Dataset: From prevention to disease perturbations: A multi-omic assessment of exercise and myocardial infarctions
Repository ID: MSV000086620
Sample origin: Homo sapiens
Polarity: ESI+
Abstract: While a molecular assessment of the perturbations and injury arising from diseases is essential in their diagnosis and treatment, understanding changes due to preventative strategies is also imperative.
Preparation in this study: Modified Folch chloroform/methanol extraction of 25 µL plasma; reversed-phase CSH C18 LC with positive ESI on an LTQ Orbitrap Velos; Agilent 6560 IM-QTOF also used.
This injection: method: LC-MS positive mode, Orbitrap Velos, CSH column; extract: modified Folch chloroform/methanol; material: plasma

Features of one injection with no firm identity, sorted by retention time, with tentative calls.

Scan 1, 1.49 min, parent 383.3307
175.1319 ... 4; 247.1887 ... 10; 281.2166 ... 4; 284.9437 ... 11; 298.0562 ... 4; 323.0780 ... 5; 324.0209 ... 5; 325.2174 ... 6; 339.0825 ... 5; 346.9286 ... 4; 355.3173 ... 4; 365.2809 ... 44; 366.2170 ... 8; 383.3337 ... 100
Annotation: Formula: undetermined. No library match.

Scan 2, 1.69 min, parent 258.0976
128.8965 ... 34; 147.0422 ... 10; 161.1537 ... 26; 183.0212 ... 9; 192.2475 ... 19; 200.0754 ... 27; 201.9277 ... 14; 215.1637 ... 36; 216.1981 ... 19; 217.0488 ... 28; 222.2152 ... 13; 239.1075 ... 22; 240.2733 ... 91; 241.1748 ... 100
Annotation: Formula: undetermined. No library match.

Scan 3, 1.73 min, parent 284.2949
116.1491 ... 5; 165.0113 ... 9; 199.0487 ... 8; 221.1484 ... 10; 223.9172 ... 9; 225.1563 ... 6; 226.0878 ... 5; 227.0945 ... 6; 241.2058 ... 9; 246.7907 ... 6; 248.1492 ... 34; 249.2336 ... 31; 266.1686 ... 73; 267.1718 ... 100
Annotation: Best ion formula, uncertain: C18H38NO+. This scan alone may not settle the call. Some main peaks are unassigned, so the spectrum may be mixed.

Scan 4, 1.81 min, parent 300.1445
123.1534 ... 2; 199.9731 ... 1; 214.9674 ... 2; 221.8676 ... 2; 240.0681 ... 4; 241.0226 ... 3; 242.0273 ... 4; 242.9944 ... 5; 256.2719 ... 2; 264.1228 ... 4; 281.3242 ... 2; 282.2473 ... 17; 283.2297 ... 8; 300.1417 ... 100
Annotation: Losses from the precursor: 2 H2O to 264.1228. Formula: undetermined. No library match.

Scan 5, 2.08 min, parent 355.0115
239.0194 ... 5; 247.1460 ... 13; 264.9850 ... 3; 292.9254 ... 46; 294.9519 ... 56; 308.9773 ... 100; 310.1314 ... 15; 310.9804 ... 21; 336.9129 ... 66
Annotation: Likely inorganic or metal-containing ion.

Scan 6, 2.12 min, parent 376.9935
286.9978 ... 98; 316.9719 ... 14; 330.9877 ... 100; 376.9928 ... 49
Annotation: Losses from the precursor: CH2O2 to 330.9877. Formula candidates: C13H11Cl2N2O7+, score 0.23. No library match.

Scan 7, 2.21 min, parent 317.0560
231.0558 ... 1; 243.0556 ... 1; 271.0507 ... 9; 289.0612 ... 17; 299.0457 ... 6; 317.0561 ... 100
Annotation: Losses from the precursor: H2O to 299.0457, CO to 289.0612, CH2O2 to 271.0507. Formula candidates: C13H14N2NaO4S+, score 0.28; C15H10FN2O5+, score 0.17. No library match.

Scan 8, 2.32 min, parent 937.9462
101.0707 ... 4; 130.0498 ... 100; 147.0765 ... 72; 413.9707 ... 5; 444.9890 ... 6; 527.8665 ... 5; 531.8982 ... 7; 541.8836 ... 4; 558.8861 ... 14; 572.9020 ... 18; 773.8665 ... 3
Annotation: Low-mass fragments fit 147.0765 C5H11N2O3+, 130.0498 C5H8NO3+. Formula: undetermined. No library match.

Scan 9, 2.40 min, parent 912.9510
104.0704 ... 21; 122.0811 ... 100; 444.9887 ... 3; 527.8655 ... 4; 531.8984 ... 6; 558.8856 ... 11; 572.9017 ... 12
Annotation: Low-mass fragments fit 122.0811 C4H12NO3+, 104.0704 C4H10NO2+. Formula: undetermined. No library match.

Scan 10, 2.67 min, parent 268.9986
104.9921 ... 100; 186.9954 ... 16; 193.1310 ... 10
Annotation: Likely salt cluster ion: C6H9O6Na4+. This scan alone may not settle the call.

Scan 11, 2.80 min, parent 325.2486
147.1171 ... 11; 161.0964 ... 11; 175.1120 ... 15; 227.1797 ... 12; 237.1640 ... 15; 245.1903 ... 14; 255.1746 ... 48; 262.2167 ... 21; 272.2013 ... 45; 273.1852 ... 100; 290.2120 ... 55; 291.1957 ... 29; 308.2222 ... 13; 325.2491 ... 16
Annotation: Best ion formula, uncertain: C18H33N2O3+. This spectrum alone may not be enough to confirm it.
Peak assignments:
325.2491 C18H33N2O3+ (precursor)
308.2222 C18H30NO3+ (NH3 lost)
290.2120 C18H28NO2+ (H2O + NH3 lost)
272.2013 C18H26NO+ (2 H2O + NH3 lost)
262.2167 C17H28NO+ (CH5NO2 lost)
245.1903 C17H25O+ (CH8N2O2 lost)
227.1797 C17H23+ (CH10N2O3 lost)
175.1120 C12H15O+ (C6H18N2O2 lost)
161.0964 C11H13O+ (C7H20N2O2 lost)
147.1171 C11H15+ (C7H18N2O3 lost)

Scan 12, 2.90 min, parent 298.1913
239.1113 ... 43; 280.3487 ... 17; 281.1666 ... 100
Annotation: Composition C18H24N3O+; not identified further. This scan alone may not settle the call.

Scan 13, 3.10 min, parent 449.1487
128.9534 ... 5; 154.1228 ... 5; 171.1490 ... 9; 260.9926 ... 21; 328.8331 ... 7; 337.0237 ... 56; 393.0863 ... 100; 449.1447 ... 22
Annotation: Losses from the precursor: C4H8 to 393.0863. Low-mass fragments fit 171.1490 C9H19N2O+, 154.1228 C9H16NO+. Formula candidates: C20H25N4O6S+, score 0.09. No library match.

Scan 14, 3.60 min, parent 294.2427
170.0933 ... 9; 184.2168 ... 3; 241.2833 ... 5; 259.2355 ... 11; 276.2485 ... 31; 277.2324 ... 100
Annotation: Composition C18H32NO2+; not identified further. This scan alone may not settle the call. Some main peaks are unassigned, so the spectrum may be mixed.

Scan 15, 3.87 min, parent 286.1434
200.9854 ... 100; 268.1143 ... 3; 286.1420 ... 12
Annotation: Best ion formula, uncertain: C17H20NO3+. Some main peaks are unassigned, so the spectrum may be mixed.

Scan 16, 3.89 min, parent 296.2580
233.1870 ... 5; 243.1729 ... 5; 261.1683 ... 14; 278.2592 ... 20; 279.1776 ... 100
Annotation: Composition C18H34NO2+; not identified further. This scan alone may not settle the call. Some main peaks are unassigned, so the spectrum may be mixed.

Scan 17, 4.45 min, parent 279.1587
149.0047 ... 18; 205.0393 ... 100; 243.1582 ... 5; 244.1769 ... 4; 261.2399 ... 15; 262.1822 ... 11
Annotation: Composition C16H23O4+; not identified further. This scan alone may not settle the call. Some main peaks are unassigned, so the spectrum may be mixed.

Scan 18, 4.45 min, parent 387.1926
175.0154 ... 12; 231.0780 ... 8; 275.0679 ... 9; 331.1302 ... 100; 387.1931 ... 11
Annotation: Losses from the precursor: C4H8 to 331.1302. Formula candidates: C19H32O6P+, score 0.38. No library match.

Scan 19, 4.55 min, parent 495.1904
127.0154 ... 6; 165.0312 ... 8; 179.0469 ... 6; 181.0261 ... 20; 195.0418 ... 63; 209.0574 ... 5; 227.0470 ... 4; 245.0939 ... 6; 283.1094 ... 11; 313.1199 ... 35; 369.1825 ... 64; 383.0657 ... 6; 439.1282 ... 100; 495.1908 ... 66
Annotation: Losses from the precursor: C4H8 to 439.1282. Formula candidates: C21H37O9P2+, score 0.56. Top candidate: [M+H]+ of C21H36O9P2. Under C21H37O9P2+: fragment formulas: 439.1282 C17H29O9P2+, 383.0657 C13H21O9P2+, 369.1825 C19H30O5P+, 313.1199 C15H22O5P+, 283.1094 C14H20O4P+, 245.0939 C11H18O4P+, 227.0470 C10H12O4P+, 209.0574 C7H14O5P+, 195.0418 C6H12O5P+, 181.0261 C5H10O5P+, 179.0469 C6H12O4P+, 165.0312 C5H10O4P+, 127.0154 C2H8O4P+. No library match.

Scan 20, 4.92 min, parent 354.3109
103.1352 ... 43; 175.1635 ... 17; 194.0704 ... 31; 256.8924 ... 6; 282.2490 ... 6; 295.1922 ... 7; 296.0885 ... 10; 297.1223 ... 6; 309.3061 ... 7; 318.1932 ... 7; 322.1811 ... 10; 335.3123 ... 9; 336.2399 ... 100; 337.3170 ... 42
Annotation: Best ion formula, uncertain: C20H40N3O2+. This scan alone may not settle the call. Some main peaks are unassigned, so the spectrum may be mixed.

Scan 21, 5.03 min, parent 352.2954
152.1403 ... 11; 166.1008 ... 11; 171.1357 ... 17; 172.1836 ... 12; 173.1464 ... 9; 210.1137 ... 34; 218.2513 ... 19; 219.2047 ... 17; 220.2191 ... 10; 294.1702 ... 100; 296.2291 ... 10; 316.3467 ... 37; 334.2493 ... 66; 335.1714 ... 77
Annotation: Composition C20H38N3O2+; not identified further. This scan alone may not settle the call. Some main peaks are unassigned, so the spectrum may be mixed.

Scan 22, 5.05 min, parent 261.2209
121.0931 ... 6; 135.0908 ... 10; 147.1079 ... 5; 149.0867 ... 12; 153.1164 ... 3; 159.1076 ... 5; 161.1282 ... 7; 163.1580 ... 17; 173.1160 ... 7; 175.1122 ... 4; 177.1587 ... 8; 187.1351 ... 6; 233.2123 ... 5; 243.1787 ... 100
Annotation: Composition C18H29O+; not identified further. This scan alone may not settle the call. Some main peaks are unassigned, so the spectrum may be mixed.

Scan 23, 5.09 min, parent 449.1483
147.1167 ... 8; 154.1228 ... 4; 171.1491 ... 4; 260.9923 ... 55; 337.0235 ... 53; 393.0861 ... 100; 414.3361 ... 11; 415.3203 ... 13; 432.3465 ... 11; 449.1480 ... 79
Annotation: Losses from the precursor: C4H8 to 393.0861. Low-mass fragments fit 147.1167 C11H15+. Formula candidates: C20H25N4O6S+, score 0.28. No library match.

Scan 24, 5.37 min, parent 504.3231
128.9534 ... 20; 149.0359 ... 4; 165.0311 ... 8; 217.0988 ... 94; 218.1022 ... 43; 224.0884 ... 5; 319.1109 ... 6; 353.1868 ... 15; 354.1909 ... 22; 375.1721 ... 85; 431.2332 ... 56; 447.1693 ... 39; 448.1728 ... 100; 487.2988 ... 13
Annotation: Best ion formula, uncertain: C29H47NO4P+. Another ion of the same compound would help confirm this.
Peak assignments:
487.2988 C29H44O4P+ (NH3 lost)
431.2332 C25H36O4P+ (C4H11N lost)
375.1721 C21H28O4P+ (C8H19N lost)
353.1868 C19H30O4P+ (C10H17N lost)
217.0988 C10H18O3P+
165.0311 C5H10O4P+
149.0359 C5H10O3P+

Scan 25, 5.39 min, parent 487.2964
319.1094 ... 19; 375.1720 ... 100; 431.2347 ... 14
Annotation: [M+H]+ of C29H43O4P; best candidate, uncertain: CC(C)(C)c1cc2c(c(C(C)(C)C)c1)OP(=O)(O)Oc1c(cc(C(C)(C)C)cc1C(C)(C)C)C2. Class: Organic phosphoric acids and derivatives.
Peak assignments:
431.2347 C25H36O4P+ (C4H8 lost)
375.1720 C21H28O4P+ (C8H16 lost)
319.1094 C17H20O4P+ (C12H24 lost)
Ranked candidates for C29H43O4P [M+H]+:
CC(C)(C)c1cc2c(c(C(C)(C)C)c1)OP(=O)(O)Oc1c(cc(C(C)(C)C)cc1C(C)(C)C)C2 0.54
CC(C)(C)c1ccc2c(C(C)(C)C)c1Cc1c(C(C)(C)C)ccc(c1C(C)(C)C)OP(=O)(O)O2 0.04
COP1(=O)Oc2c(cc(C(C)(C)C)cc2C(C)(C)C)-c2cc(C(C)(C)C)cc(C(C)(C)C)c2O1 0.04
CC(C)(C)c1cc2c(c(C(C)(C)C)c1)Cc1c(cc(C(C)(C)C)cc1C(C)(C)C)OP(=O)(O)O2 0.04
not listed 0.34

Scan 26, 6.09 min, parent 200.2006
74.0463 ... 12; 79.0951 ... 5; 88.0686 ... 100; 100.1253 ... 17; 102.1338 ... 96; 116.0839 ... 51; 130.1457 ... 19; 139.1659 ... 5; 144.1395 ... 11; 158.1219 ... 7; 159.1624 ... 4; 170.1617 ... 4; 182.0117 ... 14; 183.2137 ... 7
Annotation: Best ion formula, uncertain: C12H26NO+. Some main peaks are unassigned, so the spectrum may be mixed.

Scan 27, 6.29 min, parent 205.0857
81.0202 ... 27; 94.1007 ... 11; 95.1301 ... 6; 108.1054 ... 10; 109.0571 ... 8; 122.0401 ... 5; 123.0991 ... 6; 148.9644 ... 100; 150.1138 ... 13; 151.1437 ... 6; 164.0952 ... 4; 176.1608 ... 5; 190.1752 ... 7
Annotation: Best ion formula, uncertain: C12H13O3+. This scan alone may not settle the call. Some main peaks are unassigned, so the spectrum may be mixed.

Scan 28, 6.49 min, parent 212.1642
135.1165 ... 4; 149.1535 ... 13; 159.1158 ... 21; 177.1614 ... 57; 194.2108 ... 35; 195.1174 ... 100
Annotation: Composition C12H22NO2+; not identified further. This scan alone may not settle the call. Some main peaks are unassigned, so the spectrum may be mixed.

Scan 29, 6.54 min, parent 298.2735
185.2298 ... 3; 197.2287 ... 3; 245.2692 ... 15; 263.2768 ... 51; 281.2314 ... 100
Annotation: Composition C18H36NO2+; not identified further. Some main peaks are unassigned, so the spectrum may be mixed.
